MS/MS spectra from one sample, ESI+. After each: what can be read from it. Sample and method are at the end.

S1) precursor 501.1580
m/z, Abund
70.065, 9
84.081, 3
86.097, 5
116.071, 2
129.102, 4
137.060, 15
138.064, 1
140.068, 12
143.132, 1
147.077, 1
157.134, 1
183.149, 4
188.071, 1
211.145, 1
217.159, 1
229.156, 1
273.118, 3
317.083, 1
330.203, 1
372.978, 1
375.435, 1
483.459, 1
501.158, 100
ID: Low-mass fragments fit 157.134 C8H17N2O+, 147.077 C5H11N2O3+, 116.071 C5H10NO2+, 86.097 C5H12N+, 84.081 C5H10N+, 70.065 C4H8N+. Possible markers: 86.097 (leucine or isoleucine immonium), 84.081 (lysine or pipecolate immonium), 70.065 (proline immonium). Formula: undetermined. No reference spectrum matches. Retention time: 65 s.

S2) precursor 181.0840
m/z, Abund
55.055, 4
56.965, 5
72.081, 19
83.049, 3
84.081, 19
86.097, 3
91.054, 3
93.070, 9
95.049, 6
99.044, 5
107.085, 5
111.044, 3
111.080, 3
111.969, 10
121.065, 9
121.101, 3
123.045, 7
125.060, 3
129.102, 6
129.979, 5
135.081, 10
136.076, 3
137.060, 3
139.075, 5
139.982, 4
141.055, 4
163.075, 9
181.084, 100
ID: Low-mass fragments fit 123.045 C7H7O2+, 107.085 C8H11+, 93.070 C7H9+, 72.081 C4H10N+, 55.055 C4H7+. Formula: undetermined. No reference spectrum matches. Retention time: 66 s.

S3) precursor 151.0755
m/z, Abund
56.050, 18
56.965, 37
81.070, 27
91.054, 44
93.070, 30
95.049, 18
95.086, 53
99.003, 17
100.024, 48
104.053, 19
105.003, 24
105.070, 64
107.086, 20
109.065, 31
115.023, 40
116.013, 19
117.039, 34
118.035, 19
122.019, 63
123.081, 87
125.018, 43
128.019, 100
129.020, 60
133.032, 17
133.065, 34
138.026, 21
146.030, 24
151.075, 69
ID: Ion C9H11O2+, likely [M+H]+ of C9H10O2; structure open. Retention time: 66 s.

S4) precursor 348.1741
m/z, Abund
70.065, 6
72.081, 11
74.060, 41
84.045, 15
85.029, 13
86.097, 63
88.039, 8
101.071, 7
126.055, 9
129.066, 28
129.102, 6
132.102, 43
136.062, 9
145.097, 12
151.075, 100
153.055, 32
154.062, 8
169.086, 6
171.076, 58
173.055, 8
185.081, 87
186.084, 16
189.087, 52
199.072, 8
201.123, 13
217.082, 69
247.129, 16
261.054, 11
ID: Low-mass fragments fit 173.055 C6H9N2O4+, 145.097 C6H13N2O2+, 129.066 C5H9N2O2+, 126.055 C6H8NO2+, 101.071 C4H9N2O+, 88.039 C3H6NO2+, 86.097 C5H12N+, 85.029 C4H5O2+, 84.045 C4H6NO+, 74.060 C3H8NO+, 72.081 C4H10N+, 70.065 C4H8N+. Possible markers: 86.097 (leucine or isoleucine immonium), 84.045 (glutamate or glutamine fragment). Formula: undetermined. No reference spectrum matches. Retention time: 67 s.

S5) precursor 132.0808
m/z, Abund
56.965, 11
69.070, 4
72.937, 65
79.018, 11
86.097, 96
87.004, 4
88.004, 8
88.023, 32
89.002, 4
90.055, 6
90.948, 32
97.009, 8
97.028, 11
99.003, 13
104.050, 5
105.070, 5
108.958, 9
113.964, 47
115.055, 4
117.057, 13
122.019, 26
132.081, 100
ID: Tentative composition C9H10N+. Much of the strong signal is not assigned to this ion. Retention time: 68 s.

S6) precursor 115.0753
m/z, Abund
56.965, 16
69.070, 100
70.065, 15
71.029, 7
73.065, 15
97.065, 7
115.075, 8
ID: Precursor loses C2H2O to 73.065, CH2O2 to 69.070. Low-mass fragments fit 73.065 C4H9O+, 70.065 C4H8N+, 69.070 C5H9+. Formula: undetermined. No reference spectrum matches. Retention time: 69 s.

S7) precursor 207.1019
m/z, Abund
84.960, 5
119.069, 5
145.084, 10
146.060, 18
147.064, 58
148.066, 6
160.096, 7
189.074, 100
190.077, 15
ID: Tentative composition C12H15O3+. The call may need more than this one scan. Much of the strong signal is not assigned to this ion. Retention time: 71 s.

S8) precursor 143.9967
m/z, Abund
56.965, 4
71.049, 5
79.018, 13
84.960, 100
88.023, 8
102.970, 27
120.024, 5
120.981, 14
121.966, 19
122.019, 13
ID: Reads as inorganic or metal-containing ion. Retention time: 71 s.

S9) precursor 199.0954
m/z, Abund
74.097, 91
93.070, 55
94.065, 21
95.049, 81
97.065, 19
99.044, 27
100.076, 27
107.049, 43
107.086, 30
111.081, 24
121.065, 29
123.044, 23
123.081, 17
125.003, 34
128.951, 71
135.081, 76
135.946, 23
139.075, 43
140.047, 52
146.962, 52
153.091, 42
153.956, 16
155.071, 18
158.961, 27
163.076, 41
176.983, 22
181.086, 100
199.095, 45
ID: Precursor loses H2O to 181.086, CH2O2 to 153.091, C2H4O2 to 139.075, CH2O2 + H2O to 135.081. Low-mass fragments fit 155.071 C8H11O3+, 123.081 C8H11O+, 111.081 C7H11O+, 107.086 C8H11+, 94.065 C6H8N+, 93.070 C7H9+. Formula: undetermined. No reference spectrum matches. Retention time: 72 s.

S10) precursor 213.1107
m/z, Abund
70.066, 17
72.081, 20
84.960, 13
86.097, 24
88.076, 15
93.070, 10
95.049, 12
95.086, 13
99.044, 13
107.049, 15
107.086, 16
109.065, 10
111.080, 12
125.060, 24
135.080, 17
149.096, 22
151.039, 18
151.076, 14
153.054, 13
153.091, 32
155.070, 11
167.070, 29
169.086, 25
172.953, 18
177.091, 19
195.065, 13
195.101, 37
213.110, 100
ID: Precursor loses H2O to 195.101, C2H6O to 167.070. Low-mass fragments fit 107.086 C8H11+, 95.086 C7H11+, 93.070 C7H9+, 88.076 C4H10NO+, 72.081 C4H10N+, 70.066 C4H8N+. Possible markers: 70.066 (proline immonium). Formula: undetermined. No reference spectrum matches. Retention time: 72 s.

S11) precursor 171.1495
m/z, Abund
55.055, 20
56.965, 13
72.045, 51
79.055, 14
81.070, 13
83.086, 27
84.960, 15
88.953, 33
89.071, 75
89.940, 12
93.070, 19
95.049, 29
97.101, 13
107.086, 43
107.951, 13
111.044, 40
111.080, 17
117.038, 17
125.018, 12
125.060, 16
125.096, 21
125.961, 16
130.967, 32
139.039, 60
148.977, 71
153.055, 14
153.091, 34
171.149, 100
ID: Tentative composition C9H19N2O+. Retention time: 73 s.

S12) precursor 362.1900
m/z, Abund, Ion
70.065, 11, C4H8N+
72.081, 32, C4H10N+
74.060, 41, C3H8NO+
84.045, 23, C4H6NO+
84.081, 9, C5H10N+
86.097, 71, C5H12N+
87.100, 11, 
101.071, 17, C4H9N2O+
102.055, 22, C4H8NO2+
116.071, 16, C5H10NO2+
132.102, 23, C6H14NO2+
134.081, 17, C5H12NO3+
140.071, 50, C7H10NO2+
158.081, 23, C7H12NO3+
159.113, 9, C7H15N2O2+
162.076, 9, C6H12NO4+
167.070, 26, C9H11O3+
168.066, 28, C8H10NO3+
175.108, 13, C7H15N2O3+
181.050, 12, C9H9O4+
183.113, 8, C9H15N2O2+
185.092, 23, C8H13N2O3+
197.128, 11, C10H17N2O2+
200.184, 9, 
201.124, 13, C9H17N2O3+
203.103, 100, C8H15N2O4+
231.098, 77, C9H15N2O5+
243.134, 14, C11H19N2O4+
ID: Tentatively Thr-Glu-Ile, CCC(C)C(NC(=O)C(CCC(=O)O)NC(=O)C(N)C(C)O)C(=O)O or a related isomer (C15H27N3O7, [M+H]+). Class: Polypeptides. Retention time: 73 s.
Structure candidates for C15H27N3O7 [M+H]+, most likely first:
25% Thr-Glu-Leu, CC(C)CC(NC(=O)C(CCC(=O)O)NC(=O)C(N)C(C)O)C(=O)O
9% Thr-Glu-Ile, CCC(C)C(NC(=O)C(CCC(=O)O)NC(=O)C(N)C(C)O)C(=O)O
66% not listed

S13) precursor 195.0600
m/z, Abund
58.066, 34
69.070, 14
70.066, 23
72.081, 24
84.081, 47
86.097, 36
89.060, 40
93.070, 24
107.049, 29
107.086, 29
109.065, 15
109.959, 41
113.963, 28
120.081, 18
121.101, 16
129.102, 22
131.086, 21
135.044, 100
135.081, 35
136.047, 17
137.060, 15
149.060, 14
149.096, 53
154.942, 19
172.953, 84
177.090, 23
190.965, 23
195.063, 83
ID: Low-mass fragments fit 120.081 C8H10N+, 107.086 C8H11+, 107.049 C7H7O+, 93.070 C7H9+, 70.066 C4H8N+, 69.070 C5H9+. Possible markers: 120.081 (phenylalanine immonium), 70.066 (proline immonium). Formula: undetermined. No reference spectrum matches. Retention time: 74 s.

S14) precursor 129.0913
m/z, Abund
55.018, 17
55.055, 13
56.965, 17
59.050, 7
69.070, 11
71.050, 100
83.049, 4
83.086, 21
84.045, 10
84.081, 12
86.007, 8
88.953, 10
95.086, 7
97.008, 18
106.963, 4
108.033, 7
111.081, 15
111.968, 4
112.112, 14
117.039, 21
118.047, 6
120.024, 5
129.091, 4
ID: Precursor loses H2O to 111.081, CH2O2 to 83.086, C2H4O2 to 69.070. Low-mass fragments fit 95.086 C7H11+, 84.081 C5H10N+, 84.045 C4H6NO+, 83.086 C6H11+, 71.050 C4H7O+, 69.070 C5H9+, 59.050 C3H7O+, 55.055 C4H7+, 55.018 C3H3O+. Formula: undetermined. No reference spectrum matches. Retention time: 74 s.

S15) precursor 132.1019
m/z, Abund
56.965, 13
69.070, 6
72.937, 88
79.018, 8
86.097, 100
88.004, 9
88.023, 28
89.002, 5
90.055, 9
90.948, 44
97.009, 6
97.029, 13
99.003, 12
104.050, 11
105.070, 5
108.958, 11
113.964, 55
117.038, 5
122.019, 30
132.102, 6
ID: Ion C6H14NO2+, likely [M+H]+ of C6H13NO2; structure open. Much of the strong signal is not assigned to this ion. Retention time: 75 s.

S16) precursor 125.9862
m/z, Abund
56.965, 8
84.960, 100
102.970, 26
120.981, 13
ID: Probably not a sample metabolite as such: calcium adduct ion, CaC3H4NO2+. Retention time: 75 s.

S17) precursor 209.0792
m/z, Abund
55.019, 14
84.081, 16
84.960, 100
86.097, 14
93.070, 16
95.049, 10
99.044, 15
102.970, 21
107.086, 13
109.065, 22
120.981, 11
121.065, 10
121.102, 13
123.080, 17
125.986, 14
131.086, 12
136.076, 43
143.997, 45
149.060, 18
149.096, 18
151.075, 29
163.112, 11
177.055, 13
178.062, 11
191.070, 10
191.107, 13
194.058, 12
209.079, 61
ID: Low-mass fragments fit 131.086 C10H11+, 107.086 C8H11+, 99.044 C5H7O2+, 93.070 C7H9+, 55.019 C3H3O+. Formula: undetermined. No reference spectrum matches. Retention time: 75 s.

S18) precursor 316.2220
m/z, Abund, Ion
70.065, 22, C4H8N+
72.081, 9, C4H10N+
84.081, 7, C5H10N+
86.097, 100, C5H12N+
87.044, 5, C4H7O2+
102.091, 11, C5H12NO+
116.071, 15, C5H10NO2+
129.102, 5, C6H13N2O+
173.129, 9, C8H17N2O2+
194.058, 7, 
197.081, 4, 
199.181, 32, C11H23N2O+
203.139, 7, C9H19N2O3+
215.139, 7, C10H19N2O3+
216.124, 10, C10H18NO4+
227.176, 9, C12H23N2O2+ (C3H7NO2 lost)
ID: Tentative composition C15H30N3O4+. This scan alone may not settle the call. Retention time: 75 s.
Structure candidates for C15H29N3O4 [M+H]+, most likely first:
5% Ile-Ile-Ala, CCC(C)C(N)C(=O)NC(C(=O)NC(C)C(=O)O)C(C)CC
4% Leu-Leu-Ala, CC(C)CC(N)C(=O)NC(CC(C)C)C(=O)NC(C)C(=O)O
4% Ile-Leu-Ala, CCC(C)C(N)C(=O)NC(CC(C)C)C(=O)NC(C)C(=O)O
3% Leu-Ile-Ala, CCC(C)C(NC(=O)C(N)CC(C)C)C(=O)NC(C)C(=O)O
84% not listed

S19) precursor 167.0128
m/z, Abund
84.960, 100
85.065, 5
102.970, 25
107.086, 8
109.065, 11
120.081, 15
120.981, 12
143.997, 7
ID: Probably not a sample metabolite as such: calcium adduct ion, CaC5H7N2O2+. This scan alone may not settle the call. Retention time: 76 s.

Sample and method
Source: Homo sapiens
Mass spectrometer: Q Exactive
Study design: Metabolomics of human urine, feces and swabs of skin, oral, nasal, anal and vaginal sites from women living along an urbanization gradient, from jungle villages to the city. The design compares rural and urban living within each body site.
Sample metadata: clinical group: healthy; material: vagina; extract: ethanol-water (9:1); method: C18 positive ESI, Q Exactive
Title: Amerindians UrbanizationGradient
Keywords: feces, urine, skin, urban
